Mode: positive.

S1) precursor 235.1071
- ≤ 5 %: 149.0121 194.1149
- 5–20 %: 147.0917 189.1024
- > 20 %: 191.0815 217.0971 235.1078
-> Tentatively 4-(2-hydroxyethyl)-6,7-dimethyl-1H-quinoxaline-2,3-dione, Cc1cc2[nH]c(=O)c(=O)n(CCO)c2cc1C (C12H14N2O3, [M+H]+). Estimated probability 0.55. RT 3.5 min.
Chance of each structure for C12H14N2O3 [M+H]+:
- 4-(2-hydroxyethyl)-6,7-dimethyl-1H-quinoxaline-2,3-dione, Cc1cc2[nH]c(=O)c(=O)n(CCO)c2cc1C 0.55
- none of these 0.45
Annotated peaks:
- 235.1078: precursor
- 217.0971: C12H13N2O2+ loss of H2O
- 191.0815: C10H11N2O2+ loss of C2H4O
- 189.1024: C11H13N2O+ loss of CH2O2
- 147.0917: C9H11N2+ loss of C3H4O3

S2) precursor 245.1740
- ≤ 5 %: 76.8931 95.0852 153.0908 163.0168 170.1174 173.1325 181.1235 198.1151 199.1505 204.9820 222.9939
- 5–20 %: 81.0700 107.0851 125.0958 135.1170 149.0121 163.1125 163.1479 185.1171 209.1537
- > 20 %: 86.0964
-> Losses from the precursor: 2 H2O to 209.1537. Fragments with one fitting formula: 125.0958 C8H13O+, 86.0964 C5H12N+, 81.0700 C6H9+. Possible markers: 86.0964 (leucine or isoleucine immonium). RT 3.6 min.

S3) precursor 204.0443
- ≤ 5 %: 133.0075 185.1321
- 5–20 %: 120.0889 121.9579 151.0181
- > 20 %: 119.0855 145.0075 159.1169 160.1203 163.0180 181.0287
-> Unknown. RT 3.6 min.

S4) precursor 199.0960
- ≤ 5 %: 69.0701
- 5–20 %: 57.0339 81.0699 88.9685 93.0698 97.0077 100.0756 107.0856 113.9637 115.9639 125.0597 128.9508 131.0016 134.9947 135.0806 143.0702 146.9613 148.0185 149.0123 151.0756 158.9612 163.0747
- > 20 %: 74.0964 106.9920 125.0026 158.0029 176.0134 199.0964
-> Best ion formula, uncertain: C10H15O4+. This ion alone may not settle the call. Much of the strong signal is not assigned to this ion. RT 3.6 min.

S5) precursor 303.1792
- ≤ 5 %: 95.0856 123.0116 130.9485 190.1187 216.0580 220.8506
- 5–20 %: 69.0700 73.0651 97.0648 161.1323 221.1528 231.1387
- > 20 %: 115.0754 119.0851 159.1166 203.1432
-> Likely formula C15H26O6 ([M+H]+, ion C15H27O6+). Estimated probability 0.84. RT 3.6 min.
Annotated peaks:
- 231.1387: C15H19O2+ loss of H8O4
- 221.1528: C14H21O2+ loss of CH6O4
- 203.1432: C14H19O+
- 161.1323: C12H17+
- 159.1166: C12H15+
- 119.0851: C9H11+
- 115.0754: C6H11O2+
- 97.0648: C6H9O+
- 95.0856: C7H11+
- 73.0651: C4H9O+
- 69.0700: C5H9+

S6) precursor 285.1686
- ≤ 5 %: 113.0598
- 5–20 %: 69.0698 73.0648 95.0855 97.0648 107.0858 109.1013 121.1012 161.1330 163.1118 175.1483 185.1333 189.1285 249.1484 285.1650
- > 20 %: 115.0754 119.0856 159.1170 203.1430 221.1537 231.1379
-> Likely formula C15H24O5 ([M+H]+, ion C15H25O5+). Estimated probability 0.76. RT 3.6 min.
Annotated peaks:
- 249.1484: C15H21O3+ loss of 2 H2O
- 231.1379: C15H19O2+ loss of 3 H2O
- 221.1537: C14H21O2+ loss of CH2O2 + H2O
- 203.1430: C14H19O+ loss of CH6O4
- 185.1333: C14H17+
- 175.1483: C13H19+
- 163.1118: C11H15O+
- 161.1330: C12H17+
- 159.1170: C12H15+
- 121.1012: C9H13+
- 119.0856: C9H11+
- 115.0754: C6H11O2+
- 109.1013: C8H13+
- 107.0858: C8H11+
- 97.0648: C6H9O+
- 95.0855: C7H11+
- 73.0648: C4H9O+
- 69.0698: C5H9+

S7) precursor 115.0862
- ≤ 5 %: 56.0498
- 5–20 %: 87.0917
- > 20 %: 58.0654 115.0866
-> Tentatively 1,3-Dimethyl-2-imidazolidinone, CN1CCN(C)C1=O (C5H10N2O, [M+H]+). Estimated probability 0.68. RT 3.6 min.
Chance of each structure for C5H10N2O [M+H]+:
- 1,3-Dimethyl-2-imidazolidinone, CN1CCN(C)C1=O 0.68
- 1-methylpiperazin-2-one, CN1CCNCC1=O 0.07
- none of these 0.25
Annotated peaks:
- 115.0866: precursor
- 87.0917: C4H11N2+ loss of CO
- 58.0654: C3H8N+ loss of C2H3NO
- 56.0498: C3H6N+ loss of C2H5NO

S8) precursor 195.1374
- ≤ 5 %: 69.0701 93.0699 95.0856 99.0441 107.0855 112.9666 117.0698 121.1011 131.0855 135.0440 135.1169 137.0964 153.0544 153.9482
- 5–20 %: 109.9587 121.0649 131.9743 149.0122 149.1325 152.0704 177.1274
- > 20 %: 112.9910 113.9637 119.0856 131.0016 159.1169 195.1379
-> Likely formula C12H18O2 ([M+H]+, ion C12H19O2+). Estimated probability 0.83. RT 3.6 min.
Annotated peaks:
- 195.1379: precursor
- 177.1274: C12H17O+ loss of H2O
- 159.1169: C12H15+ loss of 2 H2O
- 149.1325: C11H17+ loss of CH2O2
- 137.0964: C9H13O+ loss of C3H6O
- 135.1169: C10H15+ loss of C2H4O2
- 131.0855: C10H11+ loss of C2H8O2
- 121.0649: C8H9O+ loss of C4H10O
- 119.0856: C9H11+ loss of C3H8O2
- 107.0855: C8H11+ loss of C4H8O2
- 99.0441: C5H7O2+ loss of C7H12
- 93.0699: C7H9+

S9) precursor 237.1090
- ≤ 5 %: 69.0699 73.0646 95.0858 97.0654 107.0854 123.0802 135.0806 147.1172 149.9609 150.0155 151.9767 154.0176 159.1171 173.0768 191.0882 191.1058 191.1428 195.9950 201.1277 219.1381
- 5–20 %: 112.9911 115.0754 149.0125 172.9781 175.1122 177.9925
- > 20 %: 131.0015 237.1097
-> Ion formula C11H18NaO4+; adduct and structure open. This ion alone may not settle the call. RT 3.6 min.

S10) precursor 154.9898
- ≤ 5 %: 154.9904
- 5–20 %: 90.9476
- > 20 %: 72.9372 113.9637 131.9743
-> Reads as inorganic or metal-containing ion. Estimated probability 0.80. RT 3.6 min.

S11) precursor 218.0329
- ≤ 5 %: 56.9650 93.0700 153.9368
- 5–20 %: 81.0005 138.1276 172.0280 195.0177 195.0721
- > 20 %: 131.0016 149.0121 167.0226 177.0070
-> Reads as metal adduct ion. Estimated probability 0.84. RT 3.7 min.

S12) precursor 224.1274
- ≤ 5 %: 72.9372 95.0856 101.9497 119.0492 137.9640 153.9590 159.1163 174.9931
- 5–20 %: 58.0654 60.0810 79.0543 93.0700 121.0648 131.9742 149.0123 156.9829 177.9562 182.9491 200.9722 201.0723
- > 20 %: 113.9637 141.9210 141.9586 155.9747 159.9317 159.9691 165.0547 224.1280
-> Ion formula C12H18NO3+; adduct and structure open. A better scan would help confirm this. Much of the strong signal is not assigned to this ion. RT 3.7 min.

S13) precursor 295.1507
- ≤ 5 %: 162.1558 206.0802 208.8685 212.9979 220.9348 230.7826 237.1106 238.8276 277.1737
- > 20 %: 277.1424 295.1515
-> Best ion formula, uncertain: C14H24NaO5+. A better scan would help confirm this. RT 3.7 min.

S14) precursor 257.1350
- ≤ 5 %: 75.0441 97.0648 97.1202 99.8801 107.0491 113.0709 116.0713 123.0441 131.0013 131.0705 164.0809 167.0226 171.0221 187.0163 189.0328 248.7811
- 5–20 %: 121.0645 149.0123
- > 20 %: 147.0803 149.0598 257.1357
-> Fragments with one fitting formula: 131.0705 C6H11O3+. Candidate ion formulas, none certain: C11H22NaO5+ (56% of fragment height). RT 3.7 min.

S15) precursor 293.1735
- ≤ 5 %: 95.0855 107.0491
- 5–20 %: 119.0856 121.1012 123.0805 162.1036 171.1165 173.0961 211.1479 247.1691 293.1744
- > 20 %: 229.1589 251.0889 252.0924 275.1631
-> Likely formula C17H24O4 ([M+H]+, ion C17H25O4+). Much of the strong signal is not assigned to this ion. RT 3.7 min.

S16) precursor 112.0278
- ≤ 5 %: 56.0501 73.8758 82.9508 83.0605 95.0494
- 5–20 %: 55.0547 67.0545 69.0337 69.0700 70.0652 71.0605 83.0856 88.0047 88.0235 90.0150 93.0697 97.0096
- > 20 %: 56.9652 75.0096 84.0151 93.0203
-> No confident match or formula. RT 3.8 min.

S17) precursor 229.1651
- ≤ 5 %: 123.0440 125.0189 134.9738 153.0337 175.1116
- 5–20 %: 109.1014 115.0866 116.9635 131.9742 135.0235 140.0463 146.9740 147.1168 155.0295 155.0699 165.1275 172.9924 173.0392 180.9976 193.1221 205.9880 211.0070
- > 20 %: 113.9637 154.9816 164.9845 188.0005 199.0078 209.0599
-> Ion formula C10H21N4O2+; adduct and structure open. A better scan would help confirm this. Much of the strong signal is not assigned to this ion. RT 3.8 min.

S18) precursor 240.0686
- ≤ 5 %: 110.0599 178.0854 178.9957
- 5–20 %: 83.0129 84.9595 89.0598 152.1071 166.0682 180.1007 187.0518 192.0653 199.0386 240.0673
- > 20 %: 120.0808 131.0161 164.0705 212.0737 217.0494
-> Best ion formula, uncertain: C11H14NO3S+. Estimated probability 0.58. RT 3.8 min.
Chance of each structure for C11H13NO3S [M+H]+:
- CSCCC1C(=O)OCc2ccc(C=O)n21 0.10
- none of these 0.90
Annotated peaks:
- 240.0673: precursor
- 212.0737: C10H14NO2S+ loss of CO
- 192.0653: C10H10NO3+ loss of CH4S
- 166.0682: C9H12NS+ loss of C2H2O3
- 164.0705: C9H10NO2+ loss of C2H4OS
- 152.1071: C9H14NO+ loss of C2O2S
- 131.0161: C5H7O2S+
- 120.0808: C8H10N+
- 83.0129: C4H3O2+

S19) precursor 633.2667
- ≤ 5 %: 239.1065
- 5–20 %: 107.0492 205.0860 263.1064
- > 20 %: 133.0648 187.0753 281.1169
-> Candidate ion formulas, none certain: C36H41O10+ (100% of fragment height). The first would be C36H40O10 as [M+H]+. Under C36H41O10+: assigned ions: 281.1169 C18H17O3+, 263.1064 C18H15O2+, 205.0860 C12H13O3+, 187.0753 C12H11O2+, 133.0648 C9H9O+, 107.0492 C7H7O+. RT 3.8 min.

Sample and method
Organism or sample type: Mandrillus sphinx
Acquired on: Q Exactive
Method: LC-MS/MS, Q Exactive, DDA
Extract: 50% methanol
Material: feces
Project: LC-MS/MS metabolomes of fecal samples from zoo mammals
Keywords: Feces
Repository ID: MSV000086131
